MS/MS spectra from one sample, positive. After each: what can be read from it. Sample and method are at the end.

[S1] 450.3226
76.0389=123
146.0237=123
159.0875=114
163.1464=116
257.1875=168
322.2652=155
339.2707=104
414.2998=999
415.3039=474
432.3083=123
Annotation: Likely formula C26H43NO5 ([M+H]+, ion C26H44NO5+). Likely class: Steroids and steroid derivatives. Elutes at 4.8 min.
Ranked candidates for C26H43NO5 [M+H]+: glycodeoxycholic acid, CC(CCC(=O)NCC(=O)O)C1CCC2C3CCC4CC(O)CCC4(C)C3CC(O)C12C, p=0.30; Glycohyodeoxycholic acid, CC(CCC(=O)NCC(=O)O)C1CCC2C3CC(O)C4CC(O)CCC4(C)C3CCC12C, p=0.05; other, p=0.65
Annotated peaks: 76.0389 = C2H6NO2+; 322.2652 = C24H34+•; 339.2707 = C24H35O+; 414.2998 = C26H40NO3+ (loss of 2 H2O)

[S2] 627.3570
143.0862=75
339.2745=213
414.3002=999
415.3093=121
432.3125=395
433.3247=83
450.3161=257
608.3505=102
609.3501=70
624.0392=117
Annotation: Likely formula C32H51NO11 ([M+H]+, ion C32H52NO11+). What was isolated is the M+1 isotope of that ion. Elutes at 4.9 min.

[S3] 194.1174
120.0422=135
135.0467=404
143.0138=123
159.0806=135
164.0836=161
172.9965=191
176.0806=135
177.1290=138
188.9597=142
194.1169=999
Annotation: Composition C11H16NO2+; not identified further. This scan alone may not settle the call. Elutes at 4.4 min.

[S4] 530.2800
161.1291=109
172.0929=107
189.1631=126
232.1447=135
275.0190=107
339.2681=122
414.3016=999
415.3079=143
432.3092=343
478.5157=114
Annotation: Composition C26H44NO8S+; not identified further. Elutes at 4.8 min.

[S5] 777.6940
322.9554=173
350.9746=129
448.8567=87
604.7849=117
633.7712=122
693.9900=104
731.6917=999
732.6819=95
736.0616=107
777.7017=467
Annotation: Tentative composition C49H93O6+. This scan alone may not settle the call. Elutes at 4.7 min.
Annotated peaks: 731.6917 = C48H91O4+ (loss of CH2O2); 777.7017 = C49H93O6+ (precursor)

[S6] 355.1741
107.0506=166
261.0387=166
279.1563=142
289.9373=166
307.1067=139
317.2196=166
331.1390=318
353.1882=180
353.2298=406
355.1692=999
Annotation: Unknown. Elutes at 4.7 min.

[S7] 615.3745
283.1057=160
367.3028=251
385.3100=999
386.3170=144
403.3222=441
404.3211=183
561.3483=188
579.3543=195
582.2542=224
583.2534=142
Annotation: Tentative composition C32H55O11+. Elutes at 4.8 min.
Annotated peaks: 385.3100 = C26H41O2+; 386.3170 = C26H42O2+•; 403.3222 = C26H43O3+; 579.3543 = C32H51O9+ (loss of 2 H2O)

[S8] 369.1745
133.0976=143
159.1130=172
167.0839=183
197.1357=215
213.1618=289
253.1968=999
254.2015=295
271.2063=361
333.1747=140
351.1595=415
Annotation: Composition C19H29O5S+; not identified further. Elutes at 4.4 min.

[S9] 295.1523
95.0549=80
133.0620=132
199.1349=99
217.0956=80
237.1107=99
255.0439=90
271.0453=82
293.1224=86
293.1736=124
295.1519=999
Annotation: Composition C14H24NaO5+; not identified further. Another ion of the same compound would help confirm this. Elutes at 4.3 min.

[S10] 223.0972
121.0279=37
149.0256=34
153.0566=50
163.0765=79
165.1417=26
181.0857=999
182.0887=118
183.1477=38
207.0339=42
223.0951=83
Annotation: Composition C12H15O4+; not identified further. This scan alone may not settle the call. Elutes at 4.6 min.
Ranked candidates for C12H16O5 [M+H-H2O]+: CMPF, CCCc1oc(CCC(=O)O)c(C(=O)O)c1C, p=0.30; other, p=0.70
Annotated peaks: 163.0765 = C10H11O2+ (loss of C2H4O2); 181.0857 = C10H13O3+ (loss of C2H2O); 223.0951 = C12H15O4+ (precursor)

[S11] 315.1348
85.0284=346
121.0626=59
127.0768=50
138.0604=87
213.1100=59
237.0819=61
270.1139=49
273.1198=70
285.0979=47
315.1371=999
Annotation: Tentative composition C17H19N2O4+. Elutes at 4.6 min.

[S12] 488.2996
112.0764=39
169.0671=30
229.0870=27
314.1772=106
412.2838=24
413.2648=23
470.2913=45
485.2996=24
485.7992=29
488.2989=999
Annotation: Tentative composition C26H43NNaO6+. Elutes at 4.8 min.

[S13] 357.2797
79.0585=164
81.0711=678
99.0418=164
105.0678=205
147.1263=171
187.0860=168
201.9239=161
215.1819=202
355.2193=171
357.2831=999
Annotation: Small ions: 81.0711 C6H9+. Elutes at 4.8 min.

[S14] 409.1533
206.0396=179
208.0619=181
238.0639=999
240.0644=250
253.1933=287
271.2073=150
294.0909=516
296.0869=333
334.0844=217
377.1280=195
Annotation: [M+H]+ of C20H25ClN2O5; best candidate, uncertain: amlodipine, CCOC(=O)C1=C(COCCN)NC(C)=C(C(=O)OC)C1c1ccccc1Cl. Likely class: Pyridines and derivatives. Elutes at 4.4 min.
Ranked candidates for C20H25ClN2O5 [M+H]+: amlodipine, CCOC(=O)C1=C(COCCN)NC(C)=C(C(=O)OC)C1c1ccccc1Cl, p=0.72; other, p=0.28
Annotated peaks: 208.0619 = C10H10NO4+; 238.0639 = C12H13ClNO2+; 240.0644 = C8H15ClNO5+; 294.0909 = C15H17ClNO3+; 334.0844 = C17H17ClNO4+ (loss of C3H9NO); 377.1280 = C19H22ClN2O4+ (loss of CH4O)

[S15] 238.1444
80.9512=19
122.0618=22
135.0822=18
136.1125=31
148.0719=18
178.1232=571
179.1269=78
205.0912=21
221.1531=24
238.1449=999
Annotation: Likely formula C13H19NO3 ([M+H]+, ion C13H20NO3+). This scan alone may not settle the call. Elutes at 4.9 min.
Annotated peaks: 136.1125 = C9H14N+; 178.1232 = C11H16NO+ (loss of C2H4O2); 238.1449 = C13H20NO3+ (precursor)

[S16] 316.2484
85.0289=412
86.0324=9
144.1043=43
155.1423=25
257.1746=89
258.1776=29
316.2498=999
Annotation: Composition C17H34NO4+; not identified further. Likely class: Fatty Acyls. This scan alone may not settle the call. Elutes at 4.9 min.
Annotated peaks: 85.0289 = C4H5O2+; 257.1746 = C14H25O4+ (loss of C3H9N); 316.2498 = C17H34NO4+ (precursor)

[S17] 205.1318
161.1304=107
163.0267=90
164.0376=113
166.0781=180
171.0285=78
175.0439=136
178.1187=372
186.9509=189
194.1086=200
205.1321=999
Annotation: Composition C10H18N2NaO+; not identified further. This scan alone may not settle the call. Elutes at 4.7 min.

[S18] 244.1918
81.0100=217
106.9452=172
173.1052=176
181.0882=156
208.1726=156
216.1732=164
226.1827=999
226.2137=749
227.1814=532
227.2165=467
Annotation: Tentative composition C13H26NO3+. Much of the strong signal is not assigned to this ion. Elutes at 4.5 min.

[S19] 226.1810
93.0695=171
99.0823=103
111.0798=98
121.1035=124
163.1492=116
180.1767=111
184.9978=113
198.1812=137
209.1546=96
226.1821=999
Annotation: Tentative composition C13H24NO2+. Elutes at 4.5 min.

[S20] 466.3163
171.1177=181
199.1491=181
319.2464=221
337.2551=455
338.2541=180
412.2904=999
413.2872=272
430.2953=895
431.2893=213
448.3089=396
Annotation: Composition C26H44NO6+; not identified further. Likely class: Steroids and steroid derivatives. This scan alone may not settle the call. Elutes at 4.2 min.
Annotated peaks: 171.1177 = C13H15+; 199.1491 = C15H19+; 337.2551 = C24H33O+; 338.2541 = C16H36NO6+; 430.2953 = C26H40NO4+ (loss of 2 H2O); 448.3089 = C26H42NO5+ (loss of H2O)

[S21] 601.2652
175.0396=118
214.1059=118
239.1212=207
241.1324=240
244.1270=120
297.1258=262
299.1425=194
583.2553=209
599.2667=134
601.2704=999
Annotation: Tentative composition C33H37N4O7+. This scan alone may not settle the call. Elutes at 4.4 min.
Annotated peaks: 175.0396 = C10H7O3+; 214.1059 = C8H14N4O3+•; 241.1324 = C12H19NO4+•; 297.1258 = C17H17N2O3+; 583.2553 = C33H35N4O6+ (loss of H2O)

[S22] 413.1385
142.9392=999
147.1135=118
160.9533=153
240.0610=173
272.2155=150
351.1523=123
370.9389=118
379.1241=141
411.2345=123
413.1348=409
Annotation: No annotation. Elutes at 4.4 min.

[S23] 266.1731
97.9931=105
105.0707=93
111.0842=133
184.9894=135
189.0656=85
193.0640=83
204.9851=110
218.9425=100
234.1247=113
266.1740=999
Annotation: Composition C13H25NNaO3+; not identified further. Another ion of the same compound would help confirm this. Elutes at 4.5 min.

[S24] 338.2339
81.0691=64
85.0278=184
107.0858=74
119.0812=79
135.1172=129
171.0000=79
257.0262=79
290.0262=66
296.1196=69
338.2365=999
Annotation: Small ions: 135.1172 C10H15+, 119.0812 C4H11N2O2+, 107.0858 C8H11+, 85.0278 C4H5O2+. Elutes at 4.5 min.

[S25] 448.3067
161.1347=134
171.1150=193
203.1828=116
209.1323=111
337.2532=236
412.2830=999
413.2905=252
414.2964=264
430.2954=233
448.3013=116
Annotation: Composition C26H42NO5+; not identified further. Elutes at 4.8 min.

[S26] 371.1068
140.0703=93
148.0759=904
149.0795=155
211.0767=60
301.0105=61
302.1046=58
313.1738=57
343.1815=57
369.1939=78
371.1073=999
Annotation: Tentative composition C19H19N2O4S+. Elutes at 4.3 min.
Annotated peaks: 140.0703 = C7H10NO2+; 148.0759 = C9H10NO+; 211.0767 = C14H11O2+; 371.1073 = C19H19N2O4S+ (precursor)

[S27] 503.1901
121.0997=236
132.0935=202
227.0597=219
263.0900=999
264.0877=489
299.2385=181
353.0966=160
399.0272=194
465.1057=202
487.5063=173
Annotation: Tentative composition C24H32NaO10+. Elutes at 4.6 min.

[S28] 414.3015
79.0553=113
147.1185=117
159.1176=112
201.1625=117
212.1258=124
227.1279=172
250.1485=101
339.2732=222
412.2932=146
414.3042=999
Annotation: Tentative composition C26H40NO3+. Elutes at 4.8 min.

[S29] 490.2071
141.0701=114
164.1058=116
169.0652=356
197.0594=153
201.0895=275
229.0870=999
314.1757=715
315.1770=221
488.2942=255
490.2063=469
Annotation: Tentative composition C25H32NO9+. This scan alone may not settle the call. Elutes at 4.2 min.
Annotated peaks: 141.0701 = C11H9+; 169.0652 = C12H9O+; 197.0594 = C13H9O2+; 229.0870 = C14H13O3+; 314.1757 = C19H24NO3+; 490.2063 = C25H32NO9+ (precursor)

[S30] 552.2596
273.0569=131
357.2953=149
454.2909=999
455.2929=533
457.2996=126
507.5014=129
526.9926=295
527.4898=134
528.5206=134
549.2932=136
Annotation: Tentative composition C26H43NNaO8S+. This scan alone may not settle the call. Much of the strong signal is not assigned to this ion. Elutes at 4.8 min.

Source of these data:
Organism: Homo sapiens
Instrument: maXis 4G
Preparation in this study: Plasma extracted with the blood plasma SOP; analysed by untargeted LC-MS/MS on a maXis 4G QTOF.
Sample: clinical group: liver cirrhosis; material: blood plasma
Project: Nobel twin study blood plasma
